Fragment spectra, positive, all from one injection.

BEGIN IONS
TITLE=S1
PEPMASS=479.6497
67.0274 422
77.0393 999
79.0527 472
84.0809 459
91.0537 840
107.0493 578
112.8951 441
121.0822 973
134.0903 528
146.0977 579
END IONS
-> By mass alone: 107.0493 C7H7O+, 84.0809 C5H10N+. Often a marker: 84.0809 (lysine or pipecolate immonium); isomers are possible. No confident formula. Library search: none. Eluted at 1.4 min.

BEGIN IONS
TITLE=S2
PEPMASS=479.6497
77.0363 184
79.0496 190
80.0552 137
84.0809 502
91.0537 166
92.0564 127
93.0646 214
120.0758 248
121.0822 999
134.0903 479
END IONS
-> By mass alone: 84.0809 C5H10N+. Often a marker: 84.0809 (lysine or pipecolate immonium); isomers are possible. No confident formula. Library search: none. Eluted at 1.3 min.

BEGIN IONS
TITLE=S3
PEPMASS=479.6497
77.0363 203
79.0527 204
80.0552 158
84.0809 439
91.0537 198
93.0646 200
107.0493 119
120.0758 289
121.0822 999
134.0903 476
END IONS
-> By mass alone: 107.0493 C7H7O+, 84.0809 C5H10N+. Often a marker: 84.0809 (lysine or pipecolate immonium); isomers are possible. No confident formula. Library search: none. Eluted at 1.3 min.

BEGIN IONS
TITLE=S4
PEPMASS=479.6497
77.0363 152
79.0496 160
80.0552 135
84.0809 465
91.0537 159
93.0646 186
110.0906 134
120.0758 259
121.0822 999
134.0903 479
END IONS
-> By mass alone: 84.0809 C5H10N+. Often a marker: 84.0809 (lysine or pipecolate immonium); isomers are possible. No confident formula. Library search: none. Eluted at 1.3 min.

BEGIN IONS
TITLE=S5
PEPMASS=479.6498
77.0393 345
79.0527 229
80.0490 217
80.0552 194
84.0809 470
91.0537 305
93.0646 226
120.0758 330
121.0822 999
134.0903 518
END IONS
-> By mass alone: 84.0809 C5H10N+. Often a marker: 84.0809 (lysine or pipecolate immonium); isomers are possible. No confident formula. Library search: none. Eluted at 1.3 min.

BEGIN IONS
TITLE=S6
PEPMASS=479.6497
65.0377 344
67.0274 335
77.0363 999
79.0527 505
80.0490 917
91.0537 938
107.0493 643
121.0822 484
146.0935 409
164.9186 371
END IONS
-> By mass alone: 107.0493 C7H7O+. No confident formula. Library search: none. Eluted at 1.4 min.

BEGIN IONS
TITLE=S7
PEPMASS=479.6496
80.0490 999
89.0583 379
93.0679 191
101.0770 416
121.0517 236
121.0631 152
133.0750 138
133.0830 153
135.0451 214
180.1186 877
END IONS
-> No confident formula. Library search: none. Eluted at 2.0 min.

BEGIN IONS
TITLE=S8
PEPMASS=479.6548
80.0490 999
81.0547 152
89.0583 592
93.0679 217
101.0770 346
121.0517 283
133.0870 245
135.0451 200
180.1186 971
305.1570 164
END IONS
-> No confident formula. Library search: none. Eluted at 2.0 min.

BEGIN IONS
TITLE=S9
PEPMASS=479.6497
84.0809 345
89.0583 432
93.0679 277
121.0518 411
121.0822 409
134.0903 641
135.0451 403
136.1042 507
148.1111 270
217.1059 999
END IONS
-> By mass alone: 84.0809 C5H10N+. Often a marker: 84.0809 (lysine or pipecolate immonium); isomers are possible. No confident formula. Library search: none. Eluted at 1.4 min.

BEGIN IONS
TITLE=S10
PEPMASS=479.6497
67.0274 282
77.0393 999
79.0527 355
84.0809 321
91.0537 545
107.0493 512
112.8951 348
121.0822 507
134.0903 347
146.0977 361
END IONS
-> By mass alone: 107.0493 C7H7O+, 84.0809 C5H10N+. Often a marker: 84.0809 (lysine or pipecolate immonium); isomers are possible. No confident formula. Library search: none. Eluted at 1.4 min.

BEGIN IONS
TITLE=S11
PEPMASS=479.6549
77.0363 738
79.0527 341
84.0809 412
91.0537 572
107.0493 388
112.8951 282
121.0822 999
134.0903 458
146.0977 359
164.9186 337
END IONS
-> By mass alone: 107.0493 C7H7O+, 84.0809 C5H10N+. Often a marker: 84.0809 (lysine or pipecolate immonium); isomers are possible. No confident formula. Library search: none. Eluted at 1.3 min.

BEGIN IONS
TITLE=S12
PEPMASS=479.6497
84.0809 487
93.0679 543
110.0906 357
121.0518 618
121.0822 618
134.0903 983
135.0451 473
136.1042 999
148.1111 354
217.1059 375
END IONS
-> By mass alone: 84.0809 C5H10N+. Often a marker: 84.0809 (lysine or pipecolate immonium); isomers are possible. No confident formula. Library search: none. Eluted at 1.4 min.

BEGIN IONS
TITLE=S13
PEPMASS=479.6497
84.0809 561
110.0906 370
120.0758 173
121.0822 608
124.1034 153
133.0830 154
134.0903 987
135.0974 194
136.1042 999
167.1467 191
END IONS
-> By mass alone: 84.0809 C5H10N+. Often a marker: 84.0809 (lysine or pipecolate immonium); isomers are possible. No confident formula. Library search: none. Eluted at 1.3 min.

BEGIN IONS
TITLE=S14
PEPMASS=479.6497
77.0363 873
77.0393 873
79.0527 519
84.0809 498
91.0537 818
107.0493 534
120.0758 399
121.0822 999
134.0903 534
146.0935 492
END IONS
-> By mass alone: 107.0493 C7H7O+, 84.0809 C5H10N+. Often a marker: 84.0809 (lysine or pipecolate immonium); isomers are possible. No confident formula. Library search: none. Eluted at 1.4 min.

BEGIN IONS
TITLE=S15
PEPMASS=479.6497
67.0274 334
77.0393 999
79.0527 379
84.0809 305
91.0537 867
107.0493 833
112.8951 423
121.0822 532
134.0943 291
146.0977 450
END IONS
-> By mass alone: 107.0493 C7H7O+, 84.0809 C5H10N+. Often a marker: 84.0809 (lysine or pipecolate immonium); isomers are possible. No confident formula. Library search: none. Eluted at 1.4 min.

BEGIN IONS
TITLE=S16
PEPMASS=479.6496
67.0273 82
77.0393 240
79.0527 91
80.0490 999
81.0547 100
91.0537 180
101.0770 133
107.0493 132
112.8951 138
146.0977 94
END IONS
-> By mass alone: 107.0493 C7H7O+. No confident formula. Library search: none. Eluted at 2.0 min.

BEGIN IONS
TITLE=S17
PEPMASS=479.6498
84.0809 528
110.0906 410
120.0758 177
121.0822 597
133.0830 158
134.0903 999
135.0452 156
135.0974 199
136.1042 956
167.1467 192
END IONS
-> By mass alone: 84.0809 C5H10N+. Often a marker: 84.0809 (lysine or pipecolate immonium); isomers are possible. No confident formula. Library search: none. Eluted at 1.3 min.

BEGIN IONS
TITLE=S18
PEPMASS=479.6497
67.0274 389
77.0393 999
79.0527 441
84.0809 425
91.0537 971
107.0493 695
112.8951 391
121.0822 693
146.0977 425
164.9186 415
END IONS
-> By mass alone: 107.0493 C7H7O+, 84.0809 C5H10N+. Often a marker: 84.0809 (lysine or pipecolate immonium); isomers are possible. No confident formula. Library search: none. Eluted at 1.4 min.

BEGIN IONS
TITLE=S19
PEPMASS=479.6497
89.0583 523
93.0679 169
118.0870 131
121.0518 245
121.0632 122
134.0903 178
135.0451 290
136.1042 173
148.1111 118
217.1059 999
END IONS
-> No confident formula. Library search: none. Eluted at 1.4 min.

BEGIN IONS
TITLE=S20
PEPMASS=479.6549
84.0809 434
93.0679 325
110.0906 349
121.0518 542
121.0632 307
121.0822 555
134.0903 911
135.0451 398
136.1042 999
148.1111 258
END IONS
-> By mass alone: 84.0809 C5H10N+. Often a marker: 84.0809 (lysine or pipecolate immonium); isomers are possible. No confident formula. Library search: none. Eluted at 1.4 min.

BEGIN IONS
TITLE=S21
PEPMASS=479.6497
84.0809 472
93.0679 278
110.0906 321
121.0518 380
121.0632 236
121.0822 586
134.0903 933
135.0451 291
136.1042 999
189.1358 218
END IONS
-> By mass alone: 84.0809 C5H10N+. Often a marker: 84.0809 (lysine or pipecolate immonium); isomers are possible. No confident formula. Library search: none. Eluted at 1.3 min.

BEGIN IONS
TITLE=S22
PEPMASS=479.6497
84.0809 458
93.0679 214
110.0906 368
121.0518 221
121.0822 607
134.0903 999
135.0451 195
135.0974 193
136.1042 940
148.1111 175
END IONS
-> By mass alone: 84.0809 C5H10N+. Often a marker: 84.0809 (lysine or pipecolate immonium); isomers are possible. No confident formula. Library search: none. Eluted at 1.3 min.

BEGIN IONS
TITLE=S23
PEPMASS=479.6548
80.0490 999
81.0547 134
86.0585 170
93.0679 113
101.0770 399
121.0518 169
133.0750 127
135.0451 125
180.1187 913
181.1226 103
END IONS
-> No confident formula. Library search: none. Eluted at 1.8 min.

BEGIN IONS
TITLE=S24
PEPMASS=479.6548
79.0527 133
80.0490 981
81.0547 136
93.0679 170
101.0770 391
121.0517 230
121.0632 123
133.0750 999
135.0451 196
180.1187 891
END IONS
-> No confident formula. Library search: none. Eluted at 1.9 min.

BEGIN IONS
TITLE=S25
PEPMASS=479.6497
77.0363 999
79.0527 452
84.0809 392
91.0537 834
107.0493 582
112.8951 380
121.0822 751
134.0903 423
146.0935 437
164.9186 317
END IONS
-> By mass alone: 107.0493 C7H7O+, 84.0809 C5H10N+. Often a marker: 84.0809 (lysine or pipecolate immonium); isomers are possible. No confident formula. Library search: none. Eluted at 1.4 min.

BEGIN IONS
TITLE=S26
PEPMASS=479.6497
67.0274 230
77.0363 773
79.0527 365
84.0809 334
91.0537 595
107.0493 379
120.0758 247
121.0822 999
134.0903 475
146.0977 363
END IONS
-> By mass alone: 107.0493 C7H7O+, 84.0809 C5H10N+. Often a marker: 84.0809 (lysine or pipecolate immonium); isomers are possible. No confident formula. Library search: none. Eluted at 1.4 min.

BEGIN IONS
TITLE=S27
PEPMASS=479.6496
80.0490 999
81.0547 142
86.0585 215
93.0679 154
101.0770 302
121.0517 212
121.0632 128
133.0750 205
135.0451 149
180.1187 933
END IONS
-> No confident formula. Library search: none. Eluted at 1.9 min.

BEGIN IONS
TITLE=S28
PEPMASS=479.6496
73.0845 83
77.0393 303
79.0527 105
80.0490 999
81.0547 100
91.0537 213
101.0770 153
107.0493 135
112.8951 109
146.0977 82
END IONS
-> By mass alone: 107.0493 C7H7O+. No confident formula. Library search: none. Eluted at 2.0 min.

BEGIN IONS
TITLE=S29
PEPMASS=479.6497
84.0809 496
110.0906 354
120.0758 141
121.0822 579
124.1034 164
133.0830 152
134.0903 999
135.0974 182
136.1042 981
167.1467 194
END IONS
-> By mass alone: 84.0809 C5H10N+. Often a marker: 84.0809 (lysine or pipecolate immonium); isomers are possible. No confident formula. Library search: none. Eluted at 1.3 min.

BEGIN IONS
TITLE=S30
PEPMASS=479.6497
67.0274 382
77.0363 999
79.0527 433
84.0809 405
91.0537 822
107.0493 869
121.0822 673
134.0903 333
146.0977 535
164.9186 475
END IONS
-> By mass alone: 107.0493 C7H7O+, 84.0809 C5H10N+. Often a marker: 84.0809 (lysine or pipecolate immonium); isomers are possible. No confident formula. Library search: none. Eluted at 1.4 min.

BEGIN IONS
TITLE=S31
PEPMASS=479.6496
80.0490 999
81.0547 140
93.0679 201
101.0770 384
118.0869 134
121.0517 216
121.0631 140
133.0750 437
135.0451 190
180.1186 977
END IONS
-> No confident formula. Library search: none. Eluted at 2.0 min.

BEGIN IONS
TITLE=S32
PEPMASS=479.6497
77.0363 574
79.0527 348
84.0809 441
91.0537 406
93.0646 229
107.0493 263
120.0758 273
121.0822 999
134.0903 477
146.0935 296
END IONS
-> By mass alone: 107.0493 C7H7O+, 84.0809 C5H10N+. Often a marker: 84.0809 (lysine or pipecolate immonium); isomers are possible. No confident formula. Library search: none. Eluted at 1.3 min.

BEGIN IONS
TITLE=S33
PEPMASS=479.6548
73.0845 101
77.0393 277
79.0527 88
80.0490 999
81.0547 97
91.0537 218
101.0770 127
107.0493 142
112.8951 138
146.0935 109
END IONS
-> By mass alone: 107.0493 C7H7O+. No confident formula. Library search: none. Eluted at 2.0 min.

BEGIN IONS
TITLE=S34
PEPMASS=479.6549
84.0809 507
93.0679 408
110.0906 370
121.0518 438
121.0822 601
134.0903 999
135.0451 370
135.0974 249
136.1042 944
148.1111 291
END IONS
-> By mass alone: 84.0809 C5H10N+. Often a marker: 84.0809 (lysine or pipecolate immonium); isomers are possible. No confident formula. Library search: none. Eluted at 1.3 min.

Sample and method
This injection: method: in-house method, reversed-phase LC-HRMS; run type: blank
